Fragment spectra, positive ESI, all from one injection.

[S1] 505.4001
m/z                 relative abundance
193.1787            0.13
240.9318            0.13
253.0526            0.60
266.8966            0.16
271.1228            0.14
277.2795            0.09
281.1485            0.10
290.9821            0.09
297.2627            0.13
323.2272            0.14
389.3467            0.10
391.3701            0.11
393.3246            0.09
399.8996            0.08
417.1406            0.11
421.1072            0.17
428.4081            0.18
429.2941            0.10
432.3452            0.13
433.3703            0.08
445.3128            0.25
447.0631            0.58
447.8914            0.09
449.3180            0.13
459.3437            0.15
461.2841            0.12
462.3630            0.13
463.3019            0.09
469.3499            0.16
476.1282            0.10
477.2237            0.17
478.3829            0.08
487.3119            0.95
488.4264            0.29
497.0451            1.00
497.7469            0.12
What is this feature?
Tentative composition C30H53N2O4+. A better scan would help confirm this. Observed at 1605 s.

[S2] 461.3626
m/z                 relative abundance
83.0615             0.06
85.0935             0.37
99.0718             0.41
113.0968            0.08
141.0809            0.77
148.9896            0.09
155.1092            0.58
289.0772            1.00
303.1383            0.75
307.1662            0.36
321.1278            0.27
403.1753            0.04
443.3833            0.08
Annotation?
Tentative composition C29H49O4+. This ion alone may not settle the call. Some main peaks are unassigned, so the spectrum may be mixed. Observed at 1638 s.

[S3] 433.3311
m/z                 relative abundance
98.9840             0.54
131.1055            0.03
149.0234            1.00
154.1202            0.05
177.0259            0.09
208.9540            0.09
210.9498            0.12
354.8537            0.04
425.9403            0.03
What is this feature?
Tentative composition C27H45O4+. Observed at 1609 s.
Structure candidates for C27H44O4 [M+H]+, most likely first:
- 2-O-decyl 1-O-nonyl benzene-1,2-dicarboxylate, CCCCCCCCCCOC(=O)c1ccccc1C(=O)OCCCCCCCCC (0.16)
- other (0.84)
Fragment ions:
- 149.0234 = C8H5O3+

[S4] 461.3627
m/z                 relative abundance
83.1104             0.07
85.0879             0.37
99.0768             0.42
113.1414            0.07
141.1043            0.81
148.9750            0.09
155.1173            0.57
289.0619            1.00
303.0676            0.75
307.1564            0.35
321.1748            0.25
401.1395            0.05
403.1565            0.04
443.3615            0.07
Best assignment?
Tentative composition C29H49O4+. A better scan would help confirm this. Some main peaks are unassigned, so the spectrum may be mixed. Observed at 1603 s.

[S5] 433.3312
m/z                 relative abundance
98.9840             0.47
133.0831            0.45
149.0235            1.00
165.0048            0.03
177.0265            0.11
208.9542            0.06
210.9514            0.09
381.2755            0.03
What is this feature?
Tentative composition C27H45O4+. Observed at 1596 s.

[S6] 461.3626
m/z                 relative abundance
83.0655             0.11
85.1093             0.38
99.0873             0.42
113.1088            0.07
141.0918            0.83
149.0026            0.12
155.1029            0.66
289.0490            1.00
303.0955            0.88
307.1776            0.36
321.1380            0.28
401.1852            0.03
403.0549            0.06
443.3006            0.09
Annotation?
Tentative composition C29H49O4+. A better scan would help confirm this. Some main peaks are unassigned, so the spectrum may be mixed. Observed at 1563 s.

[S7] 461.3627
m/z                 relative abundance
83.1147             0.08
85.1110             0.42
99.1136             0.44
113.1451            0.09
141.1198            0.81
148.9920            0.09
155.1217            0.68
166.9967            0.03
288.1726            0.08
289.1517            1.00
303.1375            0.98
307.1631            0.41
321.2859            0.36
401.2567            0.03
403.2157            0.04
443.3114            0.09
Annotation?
Tentative composition C29H49O4+. This ion alone may not settle the call. Some main peaks are unassigned, so the spectrum may be mixed. Observed at 1619 s.

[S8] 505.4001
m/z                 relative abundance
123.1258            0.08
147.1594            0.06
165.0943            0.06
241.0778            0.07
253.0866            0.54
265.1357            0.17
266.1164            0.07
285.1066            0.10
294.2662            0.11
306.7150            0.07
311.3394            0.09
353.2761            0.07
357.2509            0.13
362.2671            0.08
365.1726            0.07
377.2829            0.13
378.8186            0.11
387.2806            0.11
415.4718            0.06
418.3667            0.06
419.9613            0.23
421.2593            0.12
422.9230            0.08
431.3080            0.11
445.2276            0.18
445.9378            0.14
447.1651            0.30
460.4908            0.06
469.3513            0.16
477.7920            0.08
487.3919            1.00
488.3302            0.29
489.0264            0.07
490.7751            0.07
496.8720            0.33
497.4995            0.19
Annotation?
Tentative composition C30H53N2O4+. Observed at 1555 s.

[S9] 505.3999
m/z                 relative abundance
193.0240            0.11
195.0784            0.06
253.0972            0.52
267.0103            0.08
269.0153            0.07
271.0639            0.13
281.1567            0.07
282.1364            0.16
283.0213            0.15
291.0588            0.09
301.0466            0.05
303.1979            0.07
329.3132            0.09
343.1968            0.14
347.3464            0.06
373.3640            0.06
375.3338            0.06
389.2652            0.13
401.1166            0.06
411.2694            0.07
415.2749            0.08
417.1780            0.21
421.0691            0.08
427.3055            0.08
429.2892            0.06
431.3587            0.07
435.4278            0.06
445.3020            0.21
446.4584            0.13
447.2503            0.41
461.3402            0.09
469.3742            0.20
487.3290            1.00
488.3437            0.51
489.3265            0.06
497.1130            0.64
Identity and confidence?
Tentative composition C30H53N2O4+. A better scan would help confirm this. Observed at 1585 s.

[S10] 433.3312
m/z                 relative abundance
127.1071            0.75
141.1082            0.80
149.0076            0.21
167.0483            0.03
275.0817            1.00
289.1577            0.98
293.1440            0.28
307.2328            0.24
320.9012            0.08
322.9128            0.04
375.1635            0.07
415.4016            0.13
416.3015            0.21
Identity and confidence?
Tentative composition C27H45O4+. Some main peaks are unassigned, so the spectrum may be mixed. Observed at 1596 s.

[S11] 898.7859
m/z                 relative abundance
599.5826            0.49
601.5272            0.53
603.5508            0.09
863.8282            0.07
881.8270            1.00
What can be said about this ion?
The ion is C57H104NO6+. A better scan would help confirm this. Observed at 1633 s.

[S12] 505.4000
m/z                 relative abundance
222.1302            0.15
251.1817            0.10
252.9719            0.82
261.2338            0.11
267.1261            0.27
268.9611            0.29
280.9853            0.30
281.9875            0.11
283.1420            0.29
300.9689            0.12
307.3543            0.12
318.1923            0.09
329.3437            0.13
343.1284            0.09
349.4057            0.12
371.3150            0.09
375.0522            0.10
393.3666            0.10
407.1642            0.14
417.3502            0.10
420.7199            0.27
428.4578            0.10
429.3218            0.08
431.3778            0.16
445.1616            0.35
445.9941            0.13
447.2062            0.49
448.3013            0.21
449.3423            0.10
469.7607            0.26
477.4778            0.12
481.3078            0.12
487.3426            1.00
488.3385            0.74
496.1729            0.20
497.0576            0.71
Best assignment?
Tentative composition C30H53N2O4+. A better scan would help confirm this. Some main peaks are unassigned, so the spectrum may be mixed. Observed at 1595 s.

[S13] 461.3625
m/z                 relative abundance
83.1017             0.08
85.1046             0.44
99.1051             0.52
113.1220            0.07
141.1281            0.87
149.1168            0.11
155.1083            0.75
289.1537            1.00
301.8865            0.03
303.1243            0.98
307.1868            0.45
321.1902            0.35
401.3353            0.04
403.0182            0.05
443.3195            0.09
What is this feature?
Tentative composition C29H49O4+. A better scan would help confirm this. Some main peaks are unassigned, so the spectrum may be mixed. Observed at 1588 s.

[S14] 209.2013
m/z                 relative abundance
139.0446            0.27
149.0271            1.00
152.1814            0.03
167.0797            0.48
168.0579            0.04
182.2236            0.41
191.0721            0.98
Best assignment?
The ion is C13H25N2+. A better scan would help confirm this. Some main peaks are unassigned, so the spectrum may be mixed. Observed at 1636 s.

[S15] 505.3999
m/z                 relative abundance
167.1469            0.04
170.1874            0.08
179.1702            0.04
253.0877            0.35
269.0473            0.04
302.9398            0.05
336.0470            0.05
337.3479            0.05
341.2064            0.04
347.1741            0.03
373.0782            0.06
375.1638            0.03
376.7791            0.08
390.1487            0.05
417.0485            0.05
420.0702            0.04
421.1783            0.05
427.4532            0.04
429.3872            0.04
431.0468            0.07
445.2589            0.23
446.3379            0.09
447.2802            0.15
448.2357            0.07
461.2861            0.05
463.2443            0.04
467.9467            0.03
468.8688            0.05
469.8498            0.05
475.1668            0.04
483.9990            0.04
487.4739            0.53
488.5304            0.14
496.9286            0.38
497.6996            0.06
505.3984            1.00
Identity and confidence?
Tentative composition C30H53N2O4+. A better scan would help confirm this. Observed at 1575 s.

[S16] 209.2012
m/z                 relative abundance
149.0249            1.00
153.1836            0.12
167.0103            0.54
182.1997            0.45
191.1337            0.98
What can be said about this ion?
The ion is C13H25N2+. A better scan would help confirm this. Some main peaks are unassigned, so the spectrum may be mixed. Observed at 1562 s.

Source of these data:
Organism: Homo sapiens
Acquired on: LTQ Velos ETD
Material: cerebrospinal fluid
Clinical group: reference population, no known metabolic disease
Method: LC-MS/MS lipidomics, positive mode
Dataset: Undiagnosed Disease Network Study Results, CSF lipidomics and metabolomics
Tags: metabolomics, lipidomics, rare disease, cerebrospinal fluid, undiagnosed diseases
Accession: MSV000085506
